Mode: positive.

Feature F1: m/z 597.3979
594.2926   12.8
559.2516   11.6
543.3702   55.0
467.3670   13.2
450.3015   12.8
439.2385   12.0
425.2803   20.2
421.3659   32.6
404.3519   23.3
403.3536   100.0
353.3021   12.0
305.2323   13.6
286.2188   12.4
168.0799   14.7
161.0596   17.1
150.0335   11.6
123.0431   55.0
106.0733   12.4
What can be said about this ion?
Precursor loses C6H8O6 to 421.3659. Retention time: 8.9 min.

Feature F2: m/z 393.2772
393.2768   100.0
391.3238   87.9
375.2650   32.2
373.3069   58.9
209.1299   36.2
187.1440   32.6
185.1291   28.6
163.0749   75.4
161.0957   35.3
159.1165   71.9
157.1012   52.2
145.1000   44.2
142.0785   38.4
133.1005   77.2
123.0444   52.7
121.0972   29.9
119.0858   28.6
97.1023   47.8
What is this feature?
By mass alone: 159.1165 C12H15+, 157.1012 C12H13+, 123.0444 C7H7O2+, 121.0972 C4H13N2O2+, 119.0858 C9H11+. Retention time: 9.1 min.

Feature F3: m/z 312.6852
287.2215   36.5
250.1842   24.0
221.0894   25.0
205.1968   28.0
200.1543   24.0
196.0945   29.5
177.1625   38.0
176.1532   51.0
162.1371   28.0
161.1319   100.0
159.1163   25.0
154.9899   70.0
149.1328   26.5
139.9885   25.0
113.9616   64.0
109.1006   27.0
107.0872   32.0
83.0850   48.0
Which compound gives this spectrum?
By mass alone: 109.1006 C8H13+, 83.0850 C6H11+. Retention time: 8.9 min.

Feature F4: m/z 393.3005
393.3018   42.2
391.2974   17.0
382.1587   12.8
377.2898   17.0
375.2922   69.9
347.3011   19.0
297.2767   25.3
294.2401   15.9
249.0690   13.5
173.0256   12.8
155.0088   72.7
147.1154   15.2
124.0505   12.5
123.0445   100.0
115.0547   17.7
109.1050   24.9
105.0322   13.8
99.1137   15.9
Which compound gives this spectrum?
Tentative composition C24H41O4+. A better scan would help confirm this. Retention time: 8.8 min.

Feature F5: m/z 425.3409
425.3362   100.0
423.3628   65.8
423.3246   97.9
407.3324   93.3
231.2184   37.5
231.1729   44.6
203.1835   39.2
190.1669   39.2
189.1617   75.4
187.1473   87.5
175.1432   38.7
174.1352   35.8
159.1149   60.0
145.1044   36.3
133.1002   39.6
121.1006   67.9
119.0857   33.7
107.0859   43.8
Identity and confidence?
By mass alone: 121.1006 C9H13+, 119.0857 C9H11+, 107.0859 C8H11+. Retention time: 8.7 min.

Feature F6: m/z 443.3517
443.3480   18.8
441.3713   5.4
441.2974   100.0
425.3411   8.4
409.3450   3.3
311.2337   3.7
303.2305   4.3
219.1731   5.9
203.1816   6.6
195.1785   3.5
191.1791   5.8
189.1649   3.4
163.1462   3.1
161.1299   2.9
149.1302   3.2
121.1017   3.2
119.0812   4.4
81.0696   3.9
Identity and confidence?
The ion is C29H47O3+. A better scan would help confirm this. Much of the strong signal is not assigned to this ion. Retention time: 9.0 min.

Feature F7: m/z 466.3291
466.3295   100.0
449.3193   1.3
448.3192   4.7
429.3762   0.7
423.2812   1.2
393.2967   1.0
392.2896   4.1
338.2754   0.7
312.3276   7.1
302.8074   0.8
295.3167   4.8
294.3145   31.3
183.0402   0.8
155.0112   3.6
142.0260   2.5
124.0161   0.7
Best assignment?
Tentatively the lipid LPE O-18:1 (C23H48NO6P, [M+H]+). A better scan would help confirm this. (p = 0.56). Retention time: 8.7 min.
Annotated peaks: 466.3295 = precursor | 448.3192 = C23H47NO5P+ (loss of H2O) | 294.3145 = C20H40N+ | 155.0112 = C3H8O5P+ | 142.0260 = C2H9NO4P+

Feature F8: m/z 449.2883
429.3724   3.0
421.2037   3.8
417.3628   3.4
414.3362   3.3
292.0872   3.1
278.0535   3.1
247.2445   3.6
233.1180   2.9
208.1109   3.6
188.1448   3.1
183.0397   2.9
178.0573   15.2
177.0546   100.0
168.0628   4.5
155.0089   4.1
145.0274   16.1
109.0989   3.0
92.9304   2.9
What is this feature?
Tentative composition C26H41O6+. (p = 0.58). Retention time: 9.2 min.
Possible structures for C26H40O6 [M+H]+ (probability): 16-feruloyloxypalmitic acid, COc1cc(C=CC(=O)OCCCCCCCCCCCCCCCC(=O)O)ccc1O: 38% | not listed: 62%
Annotated peaks: 177.0546 = C10H9O3+ | 145.0274 = C9H5O2+

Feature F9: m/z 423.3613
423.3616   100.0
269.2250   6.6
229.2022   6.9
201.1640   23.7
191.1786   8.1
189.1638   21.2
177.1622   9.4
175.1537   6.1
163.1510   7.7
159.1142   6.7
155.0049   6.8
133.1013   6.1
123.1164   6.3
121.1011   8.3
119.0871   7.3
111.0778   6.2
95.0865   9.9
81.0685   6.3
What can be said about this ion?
The ion is C30H47O+. Retention time: 9.3 min.

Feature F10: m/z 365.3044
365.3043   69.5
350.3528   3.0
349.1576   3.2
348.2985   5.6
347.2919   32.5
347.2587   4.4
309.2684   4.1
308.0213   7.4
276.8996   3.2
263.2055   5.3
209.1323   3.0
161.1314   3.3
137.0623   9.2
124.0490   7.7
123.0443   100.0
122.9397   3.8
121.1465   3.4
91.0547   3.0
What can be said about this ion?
Likely formula C23H40O3 ([M+H]+, ion C23H41O3+). A better scan would help confirm this. (p = 0.75). Retention time: 8.8 min.
Annotated peaks: 365.3043 = precursor | 123.0443 = C7H7O2+

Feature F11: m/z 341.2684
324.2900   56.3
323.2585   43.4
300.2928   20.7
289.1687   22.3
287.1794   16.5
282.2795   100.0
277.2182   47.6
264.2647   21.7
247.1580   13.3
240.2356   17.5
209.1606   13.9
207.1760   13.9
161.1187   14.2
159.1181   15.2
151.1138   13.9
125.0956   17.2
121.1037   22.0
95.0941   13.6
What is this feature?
Tentative composition C20H37O4+. Much of the strong signal is not assigned to this ion. Retention time: 9.2 min.

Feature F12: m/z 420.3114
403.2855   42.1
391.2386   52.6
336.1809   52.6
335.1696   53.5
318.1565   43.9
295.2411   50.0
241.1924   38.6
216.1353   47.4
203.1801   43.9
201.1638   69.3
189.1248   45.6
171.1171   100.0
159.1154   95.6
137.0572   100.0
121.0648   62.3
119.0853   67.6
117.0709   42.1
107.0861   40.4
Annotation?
Tentative composition C25H42NO4+. Retention time: 9.0 min.

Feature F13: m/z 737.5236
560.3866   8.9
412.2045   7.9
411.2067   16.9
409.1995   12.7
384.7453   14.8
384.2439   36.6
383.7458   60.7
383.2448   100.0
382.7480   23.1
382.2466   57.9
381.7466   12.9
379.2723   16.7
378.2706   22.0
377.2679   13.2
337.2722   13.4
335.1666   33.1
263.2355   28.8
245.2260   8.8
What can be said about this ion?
Tentative composition C39H76O10P+. The selected precursor is its M+2 isotope peak. Retention time: 9.1 min.

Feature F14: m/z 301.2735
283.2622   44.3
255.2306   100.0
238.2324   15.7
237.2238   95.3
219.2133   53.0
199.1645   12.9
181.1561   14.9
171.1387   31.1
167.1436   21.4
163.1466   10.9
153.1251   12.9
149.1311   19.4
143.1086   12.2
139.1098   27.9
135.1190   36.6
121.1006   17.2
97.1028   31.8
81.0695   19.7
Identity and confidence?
The ion is C18H37O3+. A better scan would help confirm this. Much of the strong signal is not assigned to this ion. Retention time: 9.3 min.

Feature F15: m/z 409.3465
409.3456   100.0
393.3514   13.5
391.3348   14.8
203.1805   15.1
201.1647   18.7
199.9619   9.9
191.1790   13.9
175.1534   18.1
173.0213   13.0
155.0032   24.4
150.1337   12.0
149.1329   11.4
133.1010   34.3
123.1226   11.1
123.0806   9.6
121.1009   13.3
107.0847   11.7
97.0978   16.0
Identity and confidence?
By mass alone: 149.1329 C11H17+, 133.1010 C10H13+, 123.0806 C8H11O+, 121.1009 C9H13+. Retention time: 8.9 min.

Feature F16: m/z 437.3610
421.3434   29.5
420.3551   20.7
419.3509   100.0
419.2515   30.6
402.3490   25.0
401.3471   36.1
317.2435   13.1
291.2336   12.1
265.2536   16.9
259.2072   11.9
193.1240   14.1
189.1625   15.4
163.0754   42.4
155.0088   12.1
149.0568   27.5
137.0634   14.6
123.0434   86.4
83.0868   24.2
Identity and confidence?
Tentative composition C27H49O4+. A better scan would help confirm this. Retention time: 8.9 min.

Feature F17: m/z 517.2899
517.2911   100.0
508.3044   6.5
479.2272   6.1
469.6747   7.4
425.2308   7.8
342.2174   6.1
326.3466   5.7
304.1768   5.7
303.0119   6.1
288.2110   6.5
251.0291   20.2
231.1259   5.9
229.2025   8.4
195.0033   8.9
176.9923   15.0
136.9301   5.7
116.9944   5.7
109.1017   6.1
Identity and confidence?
Tentative composition C24H47NaO8P+. Retention time: 8.6 min.

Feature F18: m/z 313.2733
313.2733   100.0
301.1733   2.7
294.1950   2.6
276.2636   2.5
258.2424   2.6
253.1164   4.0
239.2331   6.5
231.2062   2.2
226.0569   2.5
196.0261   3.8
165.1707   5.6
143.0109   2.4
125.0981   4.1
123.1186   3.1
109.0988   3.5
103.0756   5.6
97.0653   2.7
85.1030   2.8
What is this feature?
Tentative composition C19H37O3+. Retention time: 9.5 min.

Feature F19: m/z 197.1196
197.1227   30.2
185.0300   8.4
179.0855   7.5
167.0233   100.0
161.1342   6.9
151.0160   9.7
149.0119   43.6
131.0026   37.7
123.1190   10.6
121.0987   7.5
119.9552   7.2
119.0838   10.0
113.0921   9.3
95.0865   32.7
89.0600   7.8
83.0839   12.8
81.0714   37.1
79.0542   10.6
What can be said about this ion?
Precursor loses C2H2O3 to 123.1190. Retention time: 9.2 min.

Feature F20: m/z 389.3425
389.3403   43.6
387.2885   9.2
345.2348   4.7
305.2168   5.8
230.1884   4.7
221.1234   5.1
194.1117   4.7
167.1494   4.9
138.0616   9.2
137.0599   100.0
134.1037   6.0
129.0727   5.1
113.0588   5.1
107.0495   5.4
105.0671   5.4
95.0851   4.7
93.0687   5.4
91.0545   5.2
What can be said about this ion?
By mass alone: 137.0599 C8H9O2+, 107.0495 C7H7O+, 91.0545 C7H7+. Ranked ion formulas (unconfirmed): C26H45O2+ (score 0.23, explains 31%). Retention time: 9.5 min.

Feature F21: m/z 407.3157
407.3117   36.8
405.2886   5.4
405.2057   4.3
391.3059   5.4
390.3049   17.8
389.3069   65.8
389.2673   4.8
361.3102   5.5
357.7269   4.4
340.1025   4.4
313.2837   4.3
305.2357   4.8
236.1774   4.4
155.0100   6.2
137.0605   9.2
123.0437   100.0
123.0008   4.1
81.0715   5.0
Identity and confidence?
Tentative composition C25H43O4+. A better scan would help confirm this. (p = 0.81). Retention time: 9.3 min.
Annotated peaks: 407.3117 = precursor | 361.3102 = C24H41O2+ (loss of CH2O2) | 137.0605 = C8H9O2+ | 123.0437 = C7H7O2+

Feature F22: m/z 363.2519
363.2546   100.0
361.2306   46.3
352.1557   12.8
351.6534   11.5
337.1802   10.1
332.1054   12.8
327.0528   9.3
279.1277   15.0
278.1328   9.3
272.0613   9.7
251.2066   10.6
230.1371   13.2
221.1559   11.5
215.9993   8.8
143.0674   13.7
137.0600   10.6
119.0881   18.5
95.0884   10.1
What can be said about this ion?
By mass alone: 137.0600 C8H9O2+. Retention time: 8.9 min.

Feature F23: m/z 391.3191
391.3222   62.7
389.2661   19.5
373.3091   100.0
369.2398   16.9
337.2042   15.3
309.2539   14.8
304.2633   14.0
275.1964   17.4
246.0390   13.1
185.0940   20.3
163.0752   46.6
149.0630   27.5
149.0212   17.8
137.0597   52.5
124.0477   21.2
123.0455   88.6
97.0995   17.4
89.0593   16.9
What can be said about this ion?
Tentative composition C25H43O3+. A better scan would help confirm this. Retention time: 9.1 min.

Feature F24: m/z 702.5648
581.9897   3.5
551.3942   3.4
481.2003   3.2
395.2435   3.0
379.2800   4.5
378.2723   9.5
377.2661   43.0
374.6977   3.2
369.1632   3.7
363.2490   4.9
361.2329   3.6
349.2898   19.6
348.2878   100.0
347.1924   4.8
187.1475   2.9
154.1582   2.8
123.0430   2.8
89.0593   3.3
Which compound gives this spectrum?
Tentative composition C43H76NO6+. A better scan would help confirm this. (p = 0.77). Retention time: 9.2 min.

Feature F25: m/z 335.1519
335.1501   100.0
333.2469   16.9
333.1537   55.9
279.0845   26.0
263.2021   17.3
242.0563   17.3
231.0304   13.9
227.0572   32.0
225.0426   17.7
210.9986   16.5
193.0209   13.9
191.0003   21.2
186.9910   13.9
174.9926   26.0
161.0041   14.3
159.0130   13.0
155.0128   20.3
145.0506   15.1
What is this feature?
By mass alone: 145.0506 C7H5N4+. Retention time: 9.3 min.

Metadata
Organism: Mus musculus
Mass spectrometer: maXis
Preparation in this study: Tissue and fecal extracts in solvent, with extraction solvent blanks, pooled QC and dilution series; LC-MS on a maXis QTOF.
Data set: CalTech murine model autism study
Repository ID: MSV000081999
